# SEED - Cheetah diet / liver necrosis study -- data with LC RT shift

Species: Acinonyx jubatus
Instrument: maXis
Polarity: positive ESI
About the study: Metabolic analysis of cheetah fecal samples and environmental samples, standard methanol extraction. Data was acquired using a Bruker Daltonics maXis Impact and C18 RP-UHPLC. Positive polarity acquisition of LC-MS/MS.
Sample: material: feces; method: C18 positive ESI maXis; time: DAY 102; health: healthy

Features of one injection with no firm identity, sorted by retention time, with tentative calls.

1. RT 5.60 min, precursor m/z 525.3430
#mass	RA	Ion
359.2855	6
358.2816	24
357.2788	100	C24H37O2+ (loss of C5H12O6)
339.2675	10
321.2623	7
275.1999	6	C18H27O2+
249.1864	6
247.1702	6	C16H23O2+
243.2092	4
229.1946	4
221.1536	11	C14H21O2+
215.1783	9
209.1521	4
195.1377	4	C12H19O2+
189.1644	6	C14H21+
181.1242	5
175.1484	5	C13H19+
163.1480	5	C12H19+
161.1321	4
149.1335	5	C11H17+
133.1031	4
121.1000	4
What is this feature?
C29H49O8+; most likely C29H48O8 as [M+H]+. No structure assigned. (p = 0.88).
Structure candidates for C29H48O8 [M+H]+, most likely first: CC(CCC(=O)O)C1CCC2C3C(O)CC4CC(OC5OCC(O)C(O)C5O)CCC4(C)C3CCC12C (in silico), p=0.08; CC(CCC(=O)O)C1CCC2C3C(OC4OCC(O)C(O)C4O)CC4CC(O)CCC4(C)C3CCC12C (in silico), p=0.06; none of these, p=0.86

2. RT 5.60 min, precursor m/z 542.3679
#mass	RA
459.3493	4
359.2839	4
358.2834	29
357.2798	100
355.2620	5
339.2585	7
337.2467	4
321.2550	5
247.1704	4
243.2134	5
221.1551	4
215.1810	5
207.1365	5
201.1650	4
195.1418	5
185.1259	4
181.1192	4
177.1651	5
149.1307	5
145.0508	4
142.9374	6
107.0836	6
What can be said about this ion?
Tentative composition C29H52NO8+. This ion alone may not settle the call. Much of the strong signal is not assigned to this ion.

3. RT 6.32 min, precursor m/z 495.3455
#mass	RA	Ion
495.3437	100	C30H48NaO4+ (precursor)
455.3512	40
437.3389	44	C28H46NaO2+ (loss of C2H2O2)
419.3362	21
301.2152	14
289.2176	26
261.1860	89	C17H25O2+
243.1757	14
219.1732	16
217.1595	13	C15H21O+
193.1586	22	C13H21O+
191.1783	15
189.1639	14	C14H21+
184.0732	14	C9H12O4+•
179.0703	30	C10H11O3+
177.1643	17	C13H21+
175.1491	16	C13H19+
165.1299	19
165.0924	20
135.1147	32
109.1032	16
95.0859	37	C7H11+
Identity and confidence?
C30H48NaO4+; most likely C30H48O4 as [M+Na]+. No structure assigned. (p = 0.73).
Structure candidates for C30H48O4 [M+Na]+, most likely first: Hederagenin, CC1(C)CCC2(C(=O)O)CCC3(C)C(=CCC4C5(C)CCC(O)C(C)(CO)C5CCC43C)C2C1, p=0.03; CC1(C)CC(O)C2(C)CCC3(C)C(=CC(=O)C4C5(C)CCC(O)C(C)(CO)C5CCC43C)C2C1, p=0.03; Maslinic acid, CC1(C)CCC2(C(=O)O)CCC3(C)C(=CCC4C5(C)CC(O)C(O)C(C)(C)C5CCC43C)C2C1, p=0.03; Corosolic acid, CC1CCC2(C(=O)O)CCC3(C)C(=CCC4C5(C)CC(O)C(O)C(C)(C)C5CCC43C)C2C1C, p=0.03; none of these, p=0.88

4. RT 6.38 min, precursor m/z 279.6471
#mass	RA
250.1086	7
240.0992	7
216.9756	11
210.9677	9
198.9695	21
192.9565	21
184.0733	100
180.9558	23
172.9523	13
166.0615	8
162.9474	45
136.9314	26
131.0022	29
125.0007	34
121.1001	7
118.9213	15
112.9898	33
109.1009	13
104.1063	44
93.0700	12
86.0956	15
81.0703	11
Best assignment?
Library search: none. No formula scored well.

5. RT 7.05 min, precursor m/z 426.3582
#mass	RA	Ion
426.3575	100	C25H48NO4+ (precursor)
368.2881	4
367.2892	4
365.1995	4
265.2495	3
163.1472	3
144.1034	28
139.1109	3
135.1175	5	C10H15+
121.1011	4	C9H13+
119.0820	3
109.1011	6	C8H13+
95.0780	4
93.0682	5
86.0318	7
85.0286	92	C4H5O2+
83.0871	3
Identity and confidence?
Composition C25H48NO4+; not identified further. This scan alone may not settle the call. (p = 0.98)

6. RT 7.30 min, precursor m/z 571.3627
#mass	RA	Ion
358.2826	24
357.2786	100	C24H37O2+
339.2723	9
321.2575	6	C24H33+
289.2148	4
275.1981	8
248.1719	4
247.1687	7	C16H23O2+
243.2049	5
229.1918	8
221.1524	10
215.1807	9
211.1483	7	C16H19+
201.1649	7
195.1385	5	C12H19O2+
179.0708	6	C10H11O3+
167.1060	4
163.1471	5
149.1320	6	C11H17+
147.1177	10	C11H15+
142.9370	6
137.0584	10
Which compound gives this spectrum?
C34H51O7+; most likely C34H50O7 as [M+H]+. No structure assigned. This ion alone may not settle the call. (p = 0.88)

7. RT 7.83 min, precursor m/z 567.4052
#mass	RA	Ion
424.3659	42
423.3622	100	C30H47O+ (loss of C6H8O4)
269.2251	19
229.1936	11
227.1810	12
217.1951	15	C16H25+
215.1801	17	C16H23+
204.1829	11
203.1799	52	C15H23+
201.1646	53	C15H21+
191.1790	12	C14H23+
189.1660	15
187.1473	12	C14H19+
177.1642	25	C13H21+
175.1484	18	C13H19+
163.1499	20
147.1174	15	C11H15+
145.0489	11	C6H9O4+
135.1163	15	C10H15+
121.1016	20	C9H13+
119.0850	15	C9H11+
95.0853	25	C7H11+
What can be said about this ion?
Tentative composition C36H55O5+. (p = 0.88).
Structure candidates for C36H56O6 [M+H-H2O]+, most likely first: CC1=C(O)C(=O)CC(OC2CC(C)(C)CC3C4=CCC5C6(C)CCC(O)C(C)(CO)C6CCC5(C)C4(C)CCC23C)O1, p=0.14; none of these, p=0.86

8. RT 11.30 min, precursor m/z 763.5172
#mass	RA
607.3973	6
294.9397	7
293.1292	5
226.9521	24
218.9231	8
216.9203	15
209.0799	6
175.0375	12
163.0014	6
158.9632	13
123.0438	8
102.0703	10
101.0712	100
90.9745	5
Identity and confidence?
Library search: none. No formula scored well. Fragments with one fitting formula: 123.0438 C7H7O2+, 101.0712 C4H9N2O+.
